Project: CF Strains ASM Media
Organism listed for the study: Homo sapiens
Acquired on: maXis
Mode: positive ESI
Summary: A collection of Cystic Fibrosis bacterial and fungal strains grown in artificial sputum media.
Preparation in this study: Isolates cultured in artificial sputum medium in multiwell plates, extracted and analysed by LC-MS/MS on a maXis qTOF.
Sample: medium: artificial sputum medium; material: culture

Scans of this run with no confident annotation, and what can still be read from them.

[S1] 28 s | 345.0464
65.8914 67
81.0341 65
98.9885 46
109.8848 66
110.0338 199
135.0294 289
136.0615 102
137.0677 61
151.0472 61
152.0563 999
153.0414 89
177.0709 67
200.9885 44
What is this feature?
Fragments with one fitting formula: 110.0338 C4H4N3O+. Tentative formulas, best first: C10H15N2NaO8P+ (84% of fragment height). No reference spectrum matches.

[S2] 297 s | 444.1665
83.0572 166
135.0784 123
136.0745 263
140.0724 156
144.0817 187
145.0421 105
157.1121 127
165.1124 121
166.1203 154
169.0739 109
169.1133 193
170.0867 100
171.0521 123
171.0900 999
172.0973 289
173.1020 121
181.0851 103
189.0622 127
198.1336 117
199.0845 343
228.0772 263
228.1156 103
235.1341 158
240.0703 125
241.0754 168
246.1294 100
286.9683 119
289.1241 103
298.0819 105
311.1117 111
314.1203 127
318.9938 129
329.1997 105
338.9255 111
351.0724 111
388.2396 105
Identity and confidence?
Tentatively BRD-K35234321-001-01-9, CC1C(=O)N2c3ccccc3C3(O)CC4C(=O)NC(C)(c5nc6ccccc6c(=O)n54)N1C23 or a related isomer (C24H21N5O4, [M+H]+). Likely class: Diazanaphthalenes.
Peak formulas, by exact mass: m/z 314.1203 C21H16NO2+; m/z 311.1117 C16H15N4O3+; m/z 298.0819 C15H12N3O4+; m/z 289.1241 C20H17O2+; m/z 246.1294 C18H16N+; m/z 241.0754 C17H9N2+; m/z 228.0772 C12H10N3O2+; m/z 189.0622 C5H9N4O4+; m/z 181.0851 C10H13O3+; m/z 172.0973 C8H14NO3+; m/z 171.0521 C5H7N4O3+; m/z 144.0817 C10H10N+
Candidates for C24H21N5O4 [M+H]+, with the chance of each: 0.43 BRD-K35234321-001-01-9, CC1C(=O)N2c3ccccc3C3(O)CC4C(=O)NC(C)(c5nc6ccccc6c(=O)n54)N1C23; 0.13 Fumiquinazoline, CC1NC2N(C1=O)c1ccccc1C21CC2C(=O)NC(C)(O1)c1nc3ccccc3c(=O)n12; 0.09 Cottoquinazoline F, CC1NC2N(C1=O)c1ccccc1C21CC2C(=O)N(C)C(O1)c1nc3ccccc3c(=O)n12; 0.35 other

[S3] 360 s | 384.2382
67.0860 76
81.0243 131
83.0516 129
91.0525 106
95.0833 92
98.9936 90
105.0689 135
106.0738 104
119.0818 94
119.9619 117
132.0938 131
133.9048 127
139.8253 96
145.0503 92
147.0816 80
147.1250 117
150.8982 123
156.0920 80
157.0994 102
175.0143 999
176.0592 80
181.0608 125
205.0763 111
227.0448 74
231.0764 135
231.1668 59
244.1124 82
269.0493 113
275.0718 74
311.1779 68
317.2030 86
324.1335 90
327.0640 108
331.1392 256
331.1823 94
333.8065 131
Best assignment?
Best ion formula, uncertain: C20H34NO6+. Much of the strong signal is not assigned to this ion.

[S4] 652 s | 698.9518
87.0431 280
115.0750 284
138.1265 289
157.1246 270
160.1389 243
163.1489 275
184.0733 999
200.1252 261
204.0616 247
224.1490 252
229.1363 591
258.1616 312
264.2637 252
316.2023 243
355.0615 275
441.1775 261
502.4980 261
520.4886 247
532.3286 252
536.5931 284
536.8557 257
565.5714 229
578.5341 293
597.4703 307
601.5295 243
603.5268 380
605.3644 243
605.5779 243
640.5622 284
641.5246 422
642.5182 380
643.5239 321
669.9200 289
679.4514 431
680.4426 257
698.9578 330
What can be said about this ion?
Fragments with one fitting formula: 163.1489 C12H19+, 87.0431 C4H7O2+. Formula: undetermined. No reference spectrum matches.
